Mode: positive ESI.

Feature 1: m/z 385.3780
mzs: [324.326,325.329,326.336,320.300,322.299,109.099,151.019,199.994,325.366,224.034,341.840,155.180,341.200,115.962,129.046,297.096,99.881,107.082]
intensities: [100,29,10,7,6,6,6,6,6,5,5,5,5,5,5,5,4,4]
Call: Ion formula probably C23H49N2O2+. Estimated probability 0.60. It comes off at 7.7 min.
Possible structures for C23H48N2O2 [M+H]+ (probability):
- 0.14 N,N-dimethyl-3-(octadecanoylamino)propan-1-amine oxide, CCCCCCCCCCCCCCCCCC(=O)NCCC[N+](C)(C)[O-]
- 0.86 something else
Annotated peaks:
- m/z 107.082 C3H11N2O2+
- m/z 155.180 C11H23+
- m/z 324.326 C21H42NO+

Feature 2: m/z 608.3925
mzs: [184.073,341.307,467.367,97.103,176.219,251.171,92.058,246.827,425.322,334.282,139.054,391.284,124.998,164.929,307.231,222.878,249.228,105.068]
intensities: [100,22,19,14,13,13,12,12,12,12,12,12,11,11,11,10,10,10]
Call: Ion formula probably C30H59NO9P+. This scan alone may not settle the call. Estimated probability 0.79. It comes off at 7.7 min.
Annotated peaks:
- m/z 139.054 C11H7+
- m/z 307.231 C22H29N+•
- m/z 341.307 C21H41O3+
- m/z 467.367 C28H52O3P+

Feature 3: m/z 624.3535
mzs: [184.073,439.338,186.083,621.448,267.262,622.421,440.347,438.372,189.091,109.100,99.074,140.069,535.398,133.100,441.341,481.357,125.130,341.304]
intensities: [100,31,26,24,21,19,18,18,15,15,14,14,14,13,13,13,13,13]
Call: Unknown. It comes off at 7.8 min.

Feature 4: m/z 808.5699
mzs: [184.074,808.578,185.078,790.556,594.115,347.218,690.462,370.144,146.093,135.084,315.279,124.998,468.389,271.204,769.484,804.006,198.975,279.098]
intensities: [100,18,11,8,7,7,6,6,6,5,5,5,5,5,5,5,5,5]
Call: Likely formula C42H82NO11P ([M+H]+, ion C42H83NO11P+). Class: Glycerophospholipids. Estimated probability 0.83. It comes off at 7.8 min.
Possible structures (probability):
- 0.38 CCCCCCCCCCCCCCCC(=O)OCC(COP(=O)([O-])OCC[N+](C)(C)C)OC(=O)CCCCCCCC1OOC(CCCCCCCC)O1 as [M+H]+
- 0.05 CCCCCCCCCCCCCCCC(=O)OCC(COP(=O)(O)OCC[N+](C)(C)C)OC(=O)CCCCCCCC1OOOC1CCCCCCCC as [M]+
- 0.57 something else
Annotated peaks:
- m/z 271.204 C19H27O+
- m/z 279.098 C11H20O6P+
- m/z 790.556 C42H81NO10P+
- m/z 808.578 precursor

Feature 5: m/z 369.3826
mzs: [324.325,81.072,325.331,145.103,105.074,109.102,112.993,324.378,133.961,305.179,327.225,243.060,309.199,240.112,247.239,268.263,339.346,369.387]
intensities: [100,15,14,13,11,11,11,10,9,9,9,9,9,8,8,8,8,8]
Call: Ion formula probably C23H49N2O+. Estimated probability 0.87. It comes off at 7.9 min.
Possible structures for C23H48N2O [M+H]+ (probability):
- 0.30 Stearamidopropyl dimethylamine, CCCCCCCCCCCCCCCCCC(=O)NCCCN(C)C
- 0.20 N-[3-(dimethylamino)propyl]-16-methylheptadecanamide, CC(C)CCCCCCCCCCCCCCC(=O)NCCCN(C)C
- 0.04 N-[1-(dimethylamino)propan-2-yl]octadecanamide, CCCCCCCCCCCCCCCCCC(=O)NC(C)CN(C)C
- 0.46 something else
Annotated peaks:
- m/z 109.102 C8H13+
- m/z 268.263 C17H34NO+
- m/z 324.325 C21H42NO+
- m/z 369.387 precursor

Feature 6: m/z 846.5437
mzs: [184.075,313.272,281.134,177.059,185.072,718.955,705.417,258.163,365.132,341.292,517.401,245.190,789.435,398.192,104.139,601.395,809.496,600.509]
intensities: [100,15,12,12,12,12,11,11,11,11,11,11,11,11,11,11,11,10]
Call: Ion formula probably C44H81NO12P+. This scan alone may not settle the call. Estimated probability 0.79. It comes off at 7.9 min.
Annotated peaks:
- m/z 245.190 C17H25O+
- m/z 281.134 C22H17+
- m/z 517.401 C29H58O5P+
- m/z 600.509 C35H71NO4P+
- m/z 705.417 C35H64NO11P+•

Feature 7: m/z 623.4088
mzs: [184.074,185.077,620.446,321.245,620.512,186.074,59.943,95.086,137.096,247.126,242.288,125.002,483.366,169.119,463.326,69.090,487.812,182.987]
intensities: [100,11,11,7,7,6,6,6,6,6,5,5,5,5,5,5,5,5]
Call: Small ions: 137.096 C9H13O+, 95.086 C7H11+. It comes off at 7.9 min.

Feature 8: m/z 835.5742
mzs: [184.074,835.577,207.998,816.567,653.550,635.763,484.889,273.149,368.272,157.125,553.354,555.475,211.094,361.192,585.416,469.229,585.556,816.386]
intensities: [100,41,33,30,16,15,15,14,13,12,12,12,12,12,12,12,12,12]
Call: Ion formula probably C43H84N2O11P+. This scan alone may not settle the call. Estimated probability 0.72. It comes off at 8.0 min.
Annotated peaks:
- m/z 211.094 C6H15N2O6+
- m/z 273.149 C17H21O3+
- m/z 469.229 C19H38N2O9P+
- m/z 555.475 C32H63N2O5+
- m/z 816.567 C43H81N2O10P+•
- m/z 835.577 precursor

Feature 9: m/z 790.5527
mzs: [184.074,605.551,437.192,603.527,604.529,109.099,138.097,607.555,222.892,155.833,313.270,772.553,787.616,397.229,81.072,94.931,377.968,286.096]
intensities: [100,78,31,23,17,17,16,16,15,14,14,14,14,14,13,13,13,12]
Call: Ion formula probably C42H81NO10P+. This scan alone may not settle the call. Estimated probability 0.83. It comes off at 8.1 min.
Annotated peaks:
- m/z 286.096 C13H19O5P+•
- m/z 437.192 C19H34O9P+
- m/z 604.529 C38H70NO4+
- m/z 605.551 C39H73O4+
- m/z 772.553 C42H79NO9P+

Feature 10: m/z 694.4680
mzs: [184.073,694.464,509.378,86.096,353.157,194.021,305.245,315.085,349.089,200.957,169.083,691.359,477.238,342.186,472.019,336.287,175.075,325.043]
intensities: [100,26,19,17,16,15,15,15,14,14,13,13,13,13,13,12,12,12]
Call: Ion formula probably C35H69NO10P+. This scan alone may not settle the call. It comes off at 8.1 min.

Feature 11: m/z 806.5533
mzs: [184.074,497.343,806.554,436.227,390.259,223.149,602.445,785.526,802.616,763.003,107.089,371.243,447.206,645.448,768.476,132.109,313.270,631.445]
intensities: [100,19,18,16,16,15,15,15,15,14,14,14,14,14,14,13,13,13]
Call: Ion formula probably C42H81NO11P+. It comes off at 8.3 min.

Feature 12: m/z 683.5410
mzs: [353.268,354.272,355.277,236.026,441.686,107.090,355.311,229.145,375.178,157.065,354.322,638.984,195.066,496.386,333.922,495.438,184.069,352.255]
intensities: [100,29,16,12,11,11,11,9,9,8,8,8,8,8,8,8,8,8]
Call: The ion is C38H76NaO8+. This scan alone may not settle the call. Estimated probability 0.93. It comes off at 8.5 min.
Annotated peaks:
- m/z 157.065 C11H9O+
- m/z 195.066 C10H11O4+
- m/z 229.145 C12H21O4+

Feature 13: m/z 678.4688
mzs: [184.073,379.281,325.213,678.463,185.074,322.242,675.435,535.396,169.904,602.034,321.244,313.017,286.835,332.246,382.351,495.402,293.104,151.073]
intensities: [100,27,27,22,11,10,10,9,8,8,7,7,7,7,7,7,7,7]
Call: Ion formula probably C35H69NO9P+. Class: Glycerophospholipids. Estimated probability 0.60. It comes off at 8.6 min.
Annotated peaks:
- m/z 325.213 C15H34O5P+
- m/z 495.402 C30H55O5+
- m/z 535.396 C32H55O6+
- m/z 678.463 precursor

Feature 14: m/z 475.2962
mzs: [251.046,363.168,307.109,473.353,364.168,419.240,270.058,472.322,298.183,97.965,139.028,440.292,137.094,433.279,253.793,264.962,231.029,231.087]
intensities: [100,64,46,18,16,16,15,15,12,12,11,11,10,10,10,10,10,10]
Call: Ion formula probably C28H44O4P+. It comes off at 8.7 min.

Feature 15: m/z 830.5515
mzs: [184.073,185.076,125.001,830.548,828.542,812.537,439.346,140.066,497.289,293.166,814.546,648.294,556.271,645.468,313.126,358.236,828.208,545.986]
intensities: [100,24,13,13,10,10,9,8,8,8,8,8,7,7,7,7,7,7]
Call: Likely formula C44H80NO11P ([M+H]+, ion C44H81NO11P+). Estimated probability 0.75. It comes off at 8.7 min.
Annotated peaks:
- m/z 497.289 C23H46O9P+
- m/z 645.468 C32H70O10P+

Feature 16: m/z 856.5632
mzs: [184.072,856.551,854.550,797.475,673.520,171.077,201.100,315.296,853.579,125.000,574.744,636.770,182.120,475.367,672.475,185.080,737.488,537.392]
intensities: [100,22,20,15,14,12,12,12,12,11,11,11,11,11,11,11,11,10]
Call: A weak lead: PC 38:5;O3, C46H82NO11P, [M+H]+. This scan alone may not settle the call. Estimated probability 0.64. It comes off at 8.9 min.
Annotated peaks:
- m/z 125.000 C2H6O4P+
- m/z 185.080 C9H13O4+
- m/z 475.367 C29H49NO4+•
- m/z 537.392 C28H58O7P+

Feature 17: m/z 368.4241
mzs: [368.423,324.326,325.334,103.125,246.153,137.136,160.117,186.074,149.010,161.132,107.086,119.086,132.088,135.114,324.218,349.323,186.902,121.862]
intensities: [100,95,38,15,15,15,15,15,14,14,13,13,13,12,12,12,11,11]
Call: Ion formula probably C25H54N+. This scan alone may not settle the call. Some main peaks are unassigned, so the spectrum may be mixed. It comes off at 9.0 min.

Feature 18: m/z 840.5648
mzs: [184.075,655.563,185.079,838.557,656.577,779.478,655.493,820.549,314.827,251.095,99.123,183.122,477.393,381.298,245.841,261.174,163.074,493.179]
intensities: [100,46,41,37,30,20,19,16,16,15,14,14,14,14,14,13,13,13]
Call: Ion formula probably C46H81NO10P+. The selected precursor is its M+2 isotope peak. Estimated probability 0.56. It comes off at 9.3 min.

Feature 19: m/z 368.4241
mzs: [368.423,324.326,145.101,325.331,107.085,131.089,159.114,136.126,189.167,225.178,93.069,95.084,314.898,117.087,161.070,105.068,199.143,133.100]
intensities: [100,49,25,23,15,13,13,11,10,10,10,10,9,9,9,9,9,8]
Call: Ion formula probably C25H54N+. This scan alone may not settle the call. It comes off at 9.4 min.

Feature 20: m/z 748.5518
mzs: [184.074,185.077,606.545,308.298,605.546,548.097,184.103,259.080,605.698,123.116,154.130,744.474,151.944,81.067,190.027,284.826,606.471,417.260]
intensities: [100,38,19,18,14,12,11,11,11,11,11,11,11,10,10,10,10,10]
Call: Small ions: 123.116 C9H15+. It comes off at 9.4 min.

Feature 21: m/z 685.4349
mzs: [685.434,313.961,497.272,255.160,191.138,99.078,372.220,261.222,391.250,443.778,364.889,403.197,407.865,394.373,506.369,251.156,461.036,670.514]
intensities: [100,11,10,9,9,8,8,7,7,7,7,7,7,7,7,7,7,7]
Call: The ion is C42H63NaO4P+. Another ion of the same compound would help confirm this. It comes off at 9.5 min.

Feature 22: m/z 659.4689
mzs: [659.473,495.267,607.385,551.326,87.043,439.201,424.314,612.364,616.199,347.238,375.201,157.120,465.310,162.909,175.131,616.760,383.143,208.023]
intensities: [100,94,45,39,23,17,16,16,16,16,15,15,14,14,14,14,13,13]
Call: Ion formula probably C34H68NaO10+. Another ion of the same compound would help confirm this. Some main peaks are unassigned, so the spectrum may be mixed. It comes off at 9.6 min.

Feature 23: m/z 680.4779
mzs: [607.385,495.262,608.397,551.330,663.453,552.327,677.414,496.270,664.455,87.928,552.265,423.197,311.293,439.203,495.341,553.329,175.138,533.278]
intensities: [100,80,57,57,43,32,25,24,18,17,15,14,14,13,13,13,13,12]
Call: Ion formula probably C42H67NO4P+. It comes off at 9.6 min.

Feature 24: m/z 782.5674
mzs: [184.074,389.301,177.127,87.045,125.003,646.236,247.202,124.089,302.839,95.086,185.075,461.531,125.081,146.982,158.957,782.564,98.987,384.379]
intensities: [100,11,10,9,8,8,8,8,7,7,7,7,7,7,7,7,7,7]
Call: Likely formula C44H80NO8P ([M+H]+, ion C44H81NO8P+). Class: Glycerophospholipids. Estimated probability 0.80. It comes off at 9.7 min.
Annotated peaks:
- m/z 95.086 C7H11+
- m/z 177.127 C12H17O+
- m/z 782.564 precursor

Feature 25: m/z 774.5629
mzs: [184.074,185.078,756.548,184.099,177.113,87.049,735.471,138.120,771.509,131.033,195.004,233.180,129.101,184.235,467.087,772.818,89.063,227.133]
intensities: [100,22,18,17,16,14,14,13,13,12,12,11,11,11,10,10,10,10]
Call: Likely formula C42H80NO9P ([M+H]+, ion C42H81NO9P+). It comes off at 10.0 min.

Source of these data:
Source: Mus musculus
MS platform: maXis
Preparation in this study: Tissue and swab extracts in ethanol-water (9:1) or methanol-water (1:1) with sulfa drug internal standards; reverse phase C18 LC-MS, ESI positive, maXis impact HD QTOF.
This injection: extract: ethanol-water (9:1); sex: female; method: extraction ethanol-water (9:1); C18 positive ESI; health: healthy; genotype: specific pathogen free
Dataset: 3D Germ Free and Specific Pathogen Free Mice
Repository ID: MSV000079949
